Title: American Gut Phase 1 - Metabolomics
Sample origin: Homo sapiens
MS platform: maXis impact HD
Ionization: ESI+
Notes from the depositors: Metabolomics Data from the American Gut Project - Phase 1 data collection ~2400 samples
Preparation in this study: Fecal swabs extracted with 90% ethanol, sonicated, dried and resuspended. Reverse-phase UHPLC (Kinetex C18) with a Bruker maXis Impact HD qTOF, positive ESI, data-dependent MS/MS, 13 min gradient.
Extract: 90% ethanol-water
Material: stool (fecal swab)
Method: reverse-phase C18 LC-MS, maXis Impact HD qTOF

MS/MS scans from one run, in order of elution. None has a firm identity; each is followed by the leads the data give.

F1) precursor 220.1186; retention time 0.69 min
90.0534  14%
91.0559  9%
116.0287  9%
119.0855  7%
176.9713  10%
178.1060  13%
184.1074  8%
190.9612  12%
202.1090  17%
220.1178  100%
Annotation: Ion formula probably C9H18NO5+.

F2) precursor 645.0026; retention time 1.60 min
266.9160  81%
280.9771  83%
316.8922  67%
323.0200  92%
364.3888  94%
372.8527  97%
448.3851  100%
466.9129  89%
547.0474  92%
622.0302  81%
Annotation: Reads as inorganic or metal-containing ion. Confidence 0.65.

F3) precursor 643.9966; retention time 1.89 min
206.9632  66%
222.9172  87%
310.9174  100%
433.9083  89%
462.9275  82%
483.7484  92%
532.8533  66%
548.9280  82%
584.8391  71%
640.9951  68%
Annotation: Reads as inorganic or metal-containing ion. Confidence 0.65.

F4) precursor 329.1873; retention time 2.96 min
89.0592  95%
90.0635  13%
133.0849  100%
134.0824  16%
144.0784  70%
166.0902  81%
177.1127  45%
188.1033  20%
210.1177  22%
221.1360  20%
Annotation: By mass alone: 89.0592 C4H9O2+. Tentative formulas, best first: C17H30O4P+ (62% of fragment height).

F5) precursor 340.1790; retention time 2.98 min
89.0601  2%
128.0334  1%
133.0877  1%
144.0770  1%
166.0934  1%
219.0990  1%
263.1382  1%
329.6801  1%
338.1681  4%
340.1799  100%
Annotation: By mass alone: 128.0334 C5H6NO3+, 89.0601 C4H9O2+.

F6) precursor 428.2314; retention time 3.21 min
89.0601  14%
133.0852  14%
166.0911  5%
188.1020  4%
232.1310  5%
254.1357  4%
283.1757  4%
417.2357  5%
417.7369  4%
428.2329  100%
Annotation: By mass alone: 89.0601 C4H9O2+.

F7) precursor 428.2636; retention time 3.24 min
80.0545  12%
87.0444  15% C4H7O2+
89.0600  73% C4H9O2+
124.0808  15%
133.0866  100% C6H13O3+
155.0978  16%
164.1046  8%
177.1118  47% C8H17O4+
199.1241  18%
243.1550  13%
Annotation: Ion formula probably C22H38NO7+. The call may need more than this one scan. Confidence 0.53.

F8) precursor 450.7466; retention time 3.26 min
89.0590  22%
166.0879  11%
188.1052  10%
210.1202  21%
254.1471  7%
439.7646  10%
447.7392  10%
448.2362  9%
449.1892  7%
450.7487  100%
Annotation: By mass alone: 89.0590 C4H9O2+.

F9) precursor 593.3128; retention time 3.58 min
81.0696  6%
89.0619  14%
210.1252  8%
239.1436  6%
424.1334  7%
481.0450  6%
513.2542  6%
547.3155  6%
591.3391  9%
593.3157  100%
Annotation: Ion formula probably C26H50NaO13+. Another ion of the same compound would help confirm this.

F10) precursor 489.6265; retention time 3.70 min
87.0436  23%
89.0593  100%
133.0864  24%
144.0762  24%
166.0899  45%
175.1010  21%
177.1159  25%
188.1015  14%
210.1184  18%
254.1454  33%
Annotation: By mass alone: 144.0762 C5H10N3O2+, 133.0864 C6H13O3+, 89.0593 C4H9O2+, 87.0436 C4H7O2+.

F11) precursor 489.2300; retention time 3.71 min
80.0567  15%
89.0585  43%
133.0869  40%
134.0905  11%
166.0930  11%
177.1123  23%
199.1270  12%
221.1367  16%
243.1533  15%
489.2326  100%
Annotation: By mass alone: 89.0585 C4H9O2+.

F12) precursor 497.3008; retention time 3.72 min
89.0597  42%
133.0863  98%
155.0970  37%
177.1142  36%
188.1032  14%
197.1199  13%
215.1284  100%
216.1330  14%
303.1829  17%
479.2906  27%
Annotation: Losses from the precursor: H2O to 479.2906. By mass alone: 133.0863 C6H13O3+, 89.0597 C4H9O2+.

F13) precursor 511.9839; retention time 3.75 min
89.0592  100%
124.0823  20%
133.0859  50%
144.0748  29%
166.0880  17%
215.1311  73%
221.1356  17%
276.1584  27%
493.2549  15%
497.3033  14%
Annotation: By mass alone: 133.0859 C6H13O3+, 89.0592 C4H9O2+.

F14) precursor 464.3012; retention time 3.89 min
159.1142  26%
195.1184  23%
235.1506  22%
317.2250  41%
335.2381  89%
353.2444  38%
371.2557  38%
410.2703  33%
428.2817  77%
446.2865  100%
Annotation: C26H42NO6+; most likely C26H41NO6 as [M+H]+. No structure assigned.

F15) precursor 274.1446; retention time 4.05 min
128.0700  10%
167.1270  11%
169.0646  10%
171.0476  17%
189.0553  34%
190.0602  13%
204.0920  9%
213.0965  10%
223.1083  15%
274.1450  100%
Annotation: Ion formula probably C16H20NO3+.
